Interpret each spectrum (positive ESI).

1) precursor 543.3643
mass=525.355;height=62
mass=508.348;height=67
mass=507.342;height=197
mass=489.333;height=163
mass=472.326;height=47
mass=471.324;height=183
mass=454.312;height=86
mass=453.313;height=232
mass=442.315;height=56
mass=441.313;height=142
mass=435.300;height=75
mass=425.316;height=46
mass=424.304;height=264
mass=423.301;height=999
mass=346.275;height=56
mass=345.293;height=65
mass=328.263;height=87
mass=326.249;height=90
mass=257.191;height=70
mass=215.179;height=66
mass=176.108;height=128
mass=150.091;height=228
Mass differences fit 2 H2O to 507.342, 3 H2O to 489.333. No formula scored well. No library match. Elutes at 4.7 min.

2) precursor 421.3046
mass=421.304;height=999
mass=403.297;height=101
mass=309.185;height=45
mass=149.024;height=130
Composition C22H42N2NaO4+; not identified further. This ion alone may not settle the call. Elutes at 4.8 min.

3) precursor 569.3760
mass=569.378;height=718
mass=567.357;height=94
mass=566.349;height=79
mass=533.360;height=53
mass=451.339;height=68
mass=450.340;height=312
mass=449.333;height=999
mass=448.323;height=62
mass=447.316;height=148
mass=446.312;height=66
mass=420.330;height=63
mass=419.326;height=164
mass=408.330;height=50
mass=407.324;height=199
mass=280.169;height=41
Best ion formula, uncertain: C28H54N2NaO8+. This ion alone may not settle the call. Elutes at 5.1 min.

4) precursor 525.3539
mass=508.349;height=79
mass=507.344;height=219 (C28H47N2O6+ (loss of H2O))
mass=490.340;height=55
mass=489.332;height=175 (C28H45N2O5+ (loss of 2 H2O))
mass=472.329;height=76 (C25H46NO7+ (loss of C3H3N))
mass=471.319;height=100
mass=454.314;height=61
mass=453.313;height=181 (C28H41N2O3+ (loss of H8O4))
mass=435.299;height=66
mass=425.316;height=167 (C27H41N2O2+)
mass=424.305;height=400
mass=423.301;height=999 (C27H39N2O2+)
mass=345.291;height=58 (C22H37N2O+)
mass=331.083;height=80
mass=329.266;height=42
mass=328.264;height=180 (C22H34NO+)
mass=198.114;height=43
mass=180.103;height=59
mass=179.118;height=46 (C10H15N2O+)
mass=173.132;height=157 (C13H17+)
mass=150.091;height=156 (C9H12NO+)
mass=131.086;height=72 (C10H11+)
C28H49N2O7+; most likely C28H48N2O7 as [M+H]+. No structure assigned. Elutes at 5.2 min.

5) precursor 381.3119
mass=367.331;height=158
mass=364.305;height=270
mass=363.302;height=999 (C22H39N2O2+ (loss of H2O))
mass=361.285;height=163
mass=350.303;height=159
mass=349.324;height=146
mass=347.282;height=125 (C22H37NO2+•)
mass=346.274;height=662 (C22H36NO2+ (loss of H2O + NH3))
mass=344.258;height=156
mass=332.294;height=279
mass=229.196;height=306
mass=182.117;height=129 (C10H16NO2+)
mass=159.117;height=194 (C12H15+)
mass=154.123;height=202 (C9H16NO+)
mass=149.132;height=195 (C11H17+)
mass=145.102;height=182
mass=131.086;height=214 (C10H11+)
mass=121.101;height=138 (C9H13+)
mass=105.071;height=124 (C8H9+)
mass=93.070;height=166 (C7H9+)
mass=91.056;height=137
mass=72.081;height=619 (C4H10N+)
Best ion formula, uncertain: C22H41N2O3+. Elutes at 5.3 min.

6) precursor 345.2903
mass=345.295;height=153
mass=329.267;height=177
mass=328.264;height=999 (C22H34NO+ (loss of NH3))
mass=215.180;height=156 (C16H23+)
mass=173.133;height=370 (C13H17+)
mass=171.118;height=128
mass=161.131;height=104
mass=159.115;height=182
mass=147.119;height=161
mass=145.101;height=242 (C11H13+)
mass=138.125;height=125
mass=133.103;height=173
mass=131.086;height=550 (C10H11+)
mass=129.070;height=97 (C10H9+)
mass=121.101;height=124 (C9H13+)
mass=119.085;height=123 (C9H11+)
mass=117.070;height=286 (C9H9+)
mass=107.086;height=100 (C8H11+)
mass=105.070;height=204 (C8H9+)
mass=93.071;height=139 (C7H9+)
mass=91.053;height=106 (C7H7+)
mass=72.082;height=154
Likely the lipid FA 20:5 amide of ethylenediamine (C22H36N2O, [M+H]+). Elutes at 5.4 min.

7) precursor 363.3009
mass=345.290;height=209 (C22H37N2O+ (loss of H2O))
mass=329.269;height=186
mass=328.264;height=999 (C22H34NO+ (loss of H2O + NH3))
mass=220.169;height=100 (C14H22NO+)
mass=215.178;height=113
mass=173.132;height=270 (C13H17+)
mass=161.131;height=115
mass=159.118;height=240
mass=157.102;height=99 (C12H13+)
mass=147.117;height=166 (C11H15+)
mass=145.101;height=264 (C11H13+)
mass=138.129;height=139 (C9H16N+)
mass=133.101;height=202 (C10H13+)
mass=131.085;height=419 (C10H11+)
mass=121.102;height=161 (C9H13+)
mass=119.085;height=180 (C9H11+)
mass=117.069;height=274 (C9H9+)
mass=107.085;height=129 (C8H11+)
mass=105.069;height=169
mass=93.070;height=97 (C7H9+)
mass=91.054;height=110 (C7H7+)
mass=72.082;height=326
Tentatively the lipid FA 18:4;O amide of putrescine (C22H38N2O2, [M+H]+). Elutes at 5.4 min.

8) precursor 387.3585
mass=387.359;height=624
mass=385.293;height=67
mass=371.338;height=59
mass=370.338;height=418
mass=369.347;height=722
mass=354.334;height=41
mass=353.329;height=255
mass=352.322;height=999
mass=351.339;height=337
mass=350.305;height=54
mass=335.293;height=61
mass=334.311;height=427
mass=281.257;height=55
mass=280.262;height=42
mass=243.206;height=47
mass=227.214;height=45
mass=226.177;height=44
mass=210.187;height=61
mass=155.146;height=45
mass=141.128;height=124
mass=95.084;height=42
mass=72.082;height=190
Mass differences fit H2O to 369.347, H2O + NH3 to 352.322. Candidate ion formulas, none certain: C22H47N2O3+ 0.90. The first would be C22H46N2O3 as [M+H]+. If C22H47N2O3+: assigned ions: 369.347 C22H45N2O2+, 352.322 C22H42NO2+, 334.311 C22H40NO+, 141.128 C9H17O+. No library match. Elutes at 5.5 min.

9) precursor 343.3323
mass=330.279;height=893
mass=326.319;height=98
mass=325.322;height=370 (C20H41N2O+ (loss of H2O))
mass=309.299;height=155
mass=308.295;height=999 (C20H38NO+ (loss of H2O + NH3))
mass=240.231;height=159
mass=217.198;height=146
mass=175.148;height=220 (C13H19+)
mass=171.117;height=144
mass=161.130;height=116
mass=157.101;height=98
mass=147.117;height=114 (C11H15+)
mass=135.118;height=111 (C10H15+)
mass=133.101;height=245 (C10H13+)
mass=131.085;height=108 (C10H11+)
mass=121.102;height=141 (C9H13+)
mass=119.085;height=233 (C9H11+)
mass=117.071;height=96 (C9H9+)
mass=105.069;height=277 (C8H9+)
mass=93.071;height=133
mass=91.054;height=119 (C7H7+)
mass=72.081;height=282 (C4H10N+)
Best ion formula, uncertain: C20H43N2O2+. Elutes at 5.7 min.

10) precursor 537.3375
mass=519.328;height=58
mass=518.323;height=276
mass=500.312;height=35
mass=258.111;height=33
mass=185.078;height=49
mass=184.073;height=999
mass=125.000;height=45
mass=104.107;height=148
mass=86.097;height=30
Best ion formula, uncertain: C26H51NO8P+. The selected precursor is its M+1 isotope peak. Elutes at 5.7 min.

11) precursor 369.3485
mass=367.333;height=52
mass=352.340;height=94
mass=351.337;height=520 (C22H43N2O+ (loss of H2O))
mass=350.304;height=109
mass=335.313;height=227
mass=334.311;height=999 (C22H40NO+ (loss of H2O + NH3))
mass=245.228;height=27
mass=210.093;height=75
mass=188.141;height=21
mass=182.097;height=20
mass=147.117;height=64 (C11H15+)
mass=137.132;height=24
mass=133.101;height=27
mass=109.101;height=55 (C8H13+)
mass=107.084;height=24
mass=105.071;height=20
mass=95.085;height=45 (C7H11+)
mass=81.071;height=38
mass=72.082;height=96 (C4H10N+)
Tentatively the lipid FA 18:1;O amide of putrescine (C22H44N2O2, [M+H]+). Elutes at 5.9 min.

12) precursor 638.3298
mass=638.325;height=32 (C29H53NO12P+ precursor)
mass=602.310;height=130 (C29H49NO10P+ (loss of 2 H2O))
mass=584.298;height=72 (C29H47NO9P+ (loss of 3 H2O))
mass=556.291;height=33
mass=555.291;height=116
mass=554.286;height=459 (C28H45NO8P+ (loss of CH8O4))
mass=537.280;height=77
mass=536.275;height=223 (C25H45O10P+•)
mass=337.259;height=28
mass=336.261;height=242
mass=335.257;height=999 (C21H35O3+)
mass=294.075;height=68 (C10H17NO7P+)
mass=276.061;height=32
mass=220.038;height=88 (C7H11NO5P+)
mass=206.104;height=74
mass=189.091;height=28
mass=188.093;height=496 (C8H14NO4+)
mass=170.081;height=53 (C8H12NO3+)
mass=152.071;height=207 (C8H10NO2+)
mass=140.070;height=127 (C7H10NO2+)
mass=134.059;height=47
mass=122.060;height=78 (C7H8NO+)
[M+H]+ of C29H52NO12P; a weak lead is Hexosyl LPE 18:3, CCC=CCC=CCC=CCCCCCCCC(=O)OC(CO)COP(=O)(O)OCCNC1OC(CO)C(O)C(O)C1O or something close to it. Likely class: Glycerophospholipids. Elutes at 6.3 min.
Possible structures for C29H52NO12P [M+H]+ (probability): Hexosyl LPE 18:3, CCC=CCC=CCC=CCCCCCCCC(=O)OC(CO)COP(=O)(O)OCCNC1OC(CO)C(O)C(O)C1O 0.19 | CCC=CCC=CCC=CCCCCCCCC(=O)OCC(O)COP(=O)(O)OCCNCC1(O)OCC(O)C(O)C1O (in silico) 0.07 | CCC=CCC=CCC=CCCCCCCCC(=O)OC(CO)COP(=O)(O)OCCNCC1(O)OCC(O)C(O)C1O (in silico) 0.04 | not listed 0.70

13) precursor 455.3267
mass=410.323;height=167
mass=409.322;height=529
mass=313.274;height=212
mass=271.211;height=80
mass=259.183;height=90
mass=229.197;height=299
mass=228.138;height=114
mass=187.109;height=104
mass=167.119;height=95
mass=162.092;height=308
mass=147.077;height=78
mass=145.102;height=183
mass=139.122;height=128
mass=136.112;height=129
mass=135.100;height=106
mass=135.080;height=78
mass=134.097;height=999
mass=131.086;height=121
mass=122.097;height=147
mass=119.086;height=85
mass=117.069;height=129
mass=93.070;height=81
Candidate ion formulas, none certain: C28H43N2O3+ 0.82. The first would be C28H42N2O3 as [M+H]+. If C28H43N2O3+: fragment formulas: 409.322 C27H41N2O+, 313.274 C19H37O3+, 228.138 C15H18NO+, 187.109 C8H15N2O3+, 167.119 C9H15N2O+, 162.092 C10H12NO+, 147.077 C5H11N2O3+, 145.102 C11H13+, 139.122 C8H15N2+, 136.112 C9H14N+, 135.080 C9H11O+, 134.097 C9H12N+, 131.086 C10H11+, 122.097 C8H12N+, 119.086 C9H11+, 117.069 C9H9+, 93.070 C7H9+. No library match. Elutes at 6.9 min.

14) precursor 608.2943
mass=608.292;height=74 (C29H48NNaO9P+ precursor)
mass=591.291;height=88
mass=590.285;height=181 (C29H46NNaO8P+ (loss of H2O))
mass=457.228;height=61
mass=440.230;height=71
mass=439.220;height=187
mass=337.275;height=48 (C21H37O3+)
mass=317.209;height=45 (C18H30NaO3+)
mass=272.035;height=32
mass=254.019;height=43 (C8H10NNaO5P+)
mass=176.991;height=117
mass=174.053;height=55
mass=153.073;height=131
mass=152.071;height=999 (C8H10NO2+)
mass=134.057;height=126 (C6H9NNaO+)
Best ion formula, uncertain: C29H48NNaO9P+. Elutes at 7.3 min.

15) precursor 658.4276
mass=658.428;height=36 (C33H60N3O10+ precursor)
mass=642.421;height=31
mass=641.419;height=172
mass=640.418;height=430 (C33H58N3O9+ (loss of H2O))
mass=550.326;height=38
mass=549.318;height=110
mass=528.335;height=148
mass=527.332;height=381 (C27H47N2O8+)
mass=449.256;height=25
mass=428.283;height=41
mass=427.278;height=197
mass=414.248;height=41 (C21H36NO7+)
mass=399.281;height=26
mass=336.181;height=28
mass=315.199;height=60
mass=314.196;height=267 (C16H28NO5+)
mass=215.148;height=74
mass=214.145;height=714 (C11H20NO3+)
mass=197.136;height=97
mass=196.134;height=999 (C11H18NO2+)
mass=186.149;height=126 (C10H20NO2+)
mass=86.097;height=58 (C5H12N+)
C33H60N3O10+; most likely C33H59N3O10 as [M+H]+. No structure assigned. Elutes at 7.9 min.
Possible structures for C33H59N3O10 [M+H]+ (probability): CC(C)C(O)C(=O)N(C)C(C(=O)OC(C(=O)N(C)C(C(=O)OC(C(=O)N(C)C(C(=O)O)C(C)C)C(C)C)C(C)C)C(C)C)C(C)C (in silico) 0.20 | not listed 0.80

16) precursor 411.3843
mass=395.371;height=104
mass=184.070;height=73
mass=159.115;height=51
mass=110.105;height=153
mass=109.102;height=999 (C8H13+)
mass=107.088;height=52
mass=81.071;height=51
Composition C26H51O3+; not identified further. Likely class: Fatty Acyls. This scan alone may not settle the call. Elutes at 9.7 min.

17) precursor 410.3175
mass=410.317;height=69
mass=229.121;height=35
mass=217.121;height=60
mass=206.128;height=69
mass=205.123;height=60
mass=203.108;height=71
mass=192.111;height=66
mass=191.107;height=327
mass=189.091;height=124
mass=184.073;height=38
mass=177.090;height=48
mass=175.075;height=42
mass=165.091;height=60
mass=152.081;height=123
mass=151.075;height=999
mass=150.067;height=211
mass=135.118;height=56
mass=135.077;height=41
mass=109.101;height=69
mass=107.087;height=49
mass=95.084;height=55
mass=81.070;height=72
Small ions: 109.101 C8H13+, 81.070 C6H9+. No formula scored well. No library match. Elutes at 9.8 min.

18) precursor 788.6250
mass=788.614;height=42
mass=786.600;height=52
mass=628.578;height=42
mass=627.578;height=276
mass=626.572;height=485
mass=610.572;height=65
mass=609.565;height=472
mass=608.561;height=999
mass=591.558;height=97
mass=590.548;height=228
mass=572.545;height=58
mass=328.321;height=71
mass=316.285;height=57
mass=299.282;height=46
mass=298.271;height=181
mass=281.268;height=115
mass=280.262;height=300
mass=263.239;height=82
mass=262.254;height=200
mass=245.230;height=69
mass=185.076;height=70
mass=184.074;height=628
Mass differences fit C6H10O5 to 626.572, C6H12O6 to 608.561. No formula scored well. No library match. Elutes at 10.7 min.

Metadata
Source given for the study: food metagenome
Acquired on: maXis
Setting: solid material, frozen
Material: Grain_mixture_only_brewing
Extract: ethanol-water (19:1)
Food category: food_source_plant
Method: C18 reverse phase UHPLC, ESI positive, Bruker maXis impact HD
Study: GFOP - Food - Beverage - Data set 1
Tags: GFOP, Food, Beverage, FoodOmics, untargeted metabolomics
